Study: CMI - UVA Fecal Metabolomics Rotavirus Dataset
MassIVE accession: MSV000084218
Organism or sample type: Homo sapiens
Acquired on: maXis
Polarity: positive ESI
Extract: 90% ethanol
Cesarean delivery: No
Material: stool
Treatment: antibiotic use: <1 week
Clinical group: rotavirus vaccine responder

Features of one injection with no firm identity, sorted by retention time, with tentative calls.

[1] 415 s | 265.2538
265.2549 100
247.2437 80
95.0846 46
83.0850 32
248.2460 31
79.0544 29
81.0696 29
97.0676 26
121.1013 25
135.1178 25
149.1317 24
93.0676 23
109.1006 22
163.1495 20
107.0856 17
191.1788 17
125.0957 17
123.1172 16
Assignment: Precursor loses H2O to 247.2437. Fragments with one fitting formula: 135.1178 C10H15+, 123.1172 C9H15+, 121.1013 C9H13+, 109.1006 C8H13+, 107.0856 C8H11+, 83.0850 C6H11+, 81.0696 C6H9+, 79.0544 C6H7+.

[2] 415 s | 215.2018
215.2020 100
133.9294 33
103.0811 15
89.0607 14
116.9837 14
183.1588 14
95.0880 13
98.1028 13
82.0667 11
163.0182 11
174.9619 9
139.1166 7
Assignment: Ion formula C13H27O2+; adduct and structure open. This scan alone may not settle the call. Much of the strong signal is not assigned to this ion.

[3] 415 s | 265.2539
265.2536 100 C18H33O+ (precursor)
247.2441 65
95.0860 32 C7H11+
81.0695 30 C6H9+
83.0846 28
135.1179 24 C10H15+
93.0696 20 C7H9+
121.1015 19 C9H13+
97.1010 18 C7H13+
107.0861 13 C8H11+
149.1326 12 C11H17+
137.1329 12 C10H17+
111.1169 11 C8H15+
109.1008 11 C8H13+
163.1501 11
111.0799 11 C7H11O+
79.0534 10 C6H7+
191.1790 9 C14H23+ loss of C4H10O
Assignment: Ion formula C18H33O+; adduct and structure open. Class: Fatty Acyls.

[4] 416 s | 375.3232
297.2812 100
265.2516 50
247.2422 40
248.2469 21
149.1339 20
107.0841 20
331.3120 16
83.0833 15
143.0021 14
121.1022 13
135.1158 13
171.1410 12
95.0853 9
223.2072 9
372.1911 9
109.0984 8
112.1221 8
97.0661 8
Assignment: Fragments with one fitting formula: 95.0853 C7H11+.

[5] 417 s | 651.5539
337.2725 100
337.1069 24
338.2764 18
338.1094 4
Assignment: Ion formula C38H76NaO6+; adduct and structure open. This scan alone may not settle the call.

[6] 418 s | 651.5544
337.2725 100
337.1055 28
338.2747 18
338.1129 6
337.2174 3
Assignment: Ion formula C38H76NaO6+; adduct and structure open. This scan alone may not settle the call.

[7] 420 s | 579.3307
235.0037 100
180.9908 98 C4H6O6P+
262.9956 96 C8H8O8P+
449.1937 69 C20H34O9P+
216.9917 60
319.0560 56
375.1225 47
162.9801 46 C4H4O5P+
134.9822 41
188.9946 40 C6H6O5P+
170.9855 39
219.0054 38 C7H8O6P+
152.9949 37 C3H6O5P+
145.0043 32 C5H6O3P+
237.0527 28 C8H14O6P+
191.0110 22 C6H8O5P+
577.3753 20
393.1349 19
Assignment: Ion formula probably C28H52O10P+.

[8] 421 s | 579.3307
235.0007 100 C7H8O7P+
262.9962 94 C8H8O8P+
180.9909 59
449.1909 55
319.0560 42
152.9949 39 C3H6O5P+
216.9899 34 C7H6O6P+
188.9955 33 C6H6O5P+
237.0531 31 C8H14O6P+
244.9852 30 C8H6O7P+
393.1328 30 C16H26O9P+
134.9846 27 C3H4O4P+
145.0038 22
375.1207 22
162.9789 20 C4H4O5P+
170.9835 20 C6H4O4P+
293.1130 19
523.2759 13
Assignment: Ion formula probably C28H52O10P+.

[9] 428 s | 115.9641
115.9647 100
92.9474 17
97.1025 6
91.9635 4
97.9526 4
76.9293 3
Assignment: Likely inorganic or metal-containing ion.

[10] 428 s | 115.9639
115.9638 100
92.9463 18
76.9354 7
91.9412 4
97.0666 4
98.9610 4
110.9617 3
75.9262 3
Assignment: Likely inorganic or metal-containing ion.

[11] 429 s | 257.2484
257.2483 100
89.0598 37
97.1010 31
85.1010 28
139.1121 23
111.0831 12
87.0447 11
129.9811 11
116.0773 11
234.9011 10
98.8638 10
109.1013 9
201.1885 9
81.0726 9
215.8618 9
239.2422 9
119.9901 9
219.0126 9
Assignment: Ion formula C16H33O2+; adduct and structure open. May be an in-source fragment.

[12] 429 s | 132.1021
86.0965 100 C5H12N+ loss of CH2O2
132.1003 20
115.9635 12
121.9694 9
95.0486 5
87.0935 4
106.0128 4
99.0060 4
98.0015 4
108.9665 3
Assignment: [M+H]+ of C6H13NO2; a weak lead is Leucine, CC(C)CC(N)C(=O)O or something close to it. Class: Carboxylic acids and derivatives.
Ranked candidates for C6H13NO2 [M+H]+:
- Leucine, CC(C)CC(N)C(=O)O 51%
- Isoleucine, CCC(C)C(N)C(=O)O 7%
- other 42%

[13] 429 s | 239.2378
95.0852 100 C7H11+
85.1016 79 C6H13+
109.1001 58
83.0849 35 C6H11+
97.1015 35 C7H13+
163.0744 24
115.9645 24
117.9601 16
123.1181 15
81.0706 13 C6H9+
105.0328 12
156.9908 12
85.0645 10 C5H9O+
85.0817 10
86.1052 8
215.9322 8
99.1145 8
101.0604 8
Assignment: Likely formula C16H32O2 ([M+H-H2O]+, ion C16H31O+). Class: Fatty Acyls. This scan alone may not settle the call.
Ranked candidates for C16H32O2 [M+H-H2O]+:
- Palmitic acid, CCCCCCCCCCCCCCCC(=O)O 30%
- 1-hydroxyhexadecan-4-one, CCCCCCCCCCCCC(=O)CCCO 4%
- other 66%

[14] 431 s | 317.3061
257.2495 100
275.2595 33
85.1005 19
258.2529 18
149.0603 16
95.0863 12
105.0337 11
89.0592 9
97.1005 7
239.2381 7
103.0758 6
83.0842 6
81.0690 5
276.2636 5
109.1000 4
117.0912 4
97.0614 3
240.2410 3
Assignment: Ion formula C19H41O3+; adduct and structure open. This scan alone may not settle the call.

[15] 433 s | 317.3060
257.2483 100 C16H33O2+ loss of C3H8O
275.2594 34 C16H35O3+ loss of C3H6
258.2515 20
149.0603 19
85.1004 14 C6H13+
105.0339 12
89.0592 11
95.0845 11
97.0999 9
103.0752 9 C5H11O2+
239.2384 9 C16H31O+ loss of C3H10O2
109.1021 7 C8H13+
81.0689 7
276.2635 6
83.0856 6 C6H11+
150.0652 5
97.0647 4
117.0898 4
Assignment: Likely formula C19H40O3 ([M+H]+, ion C19H41O3+). This scan alone may not settle the call.
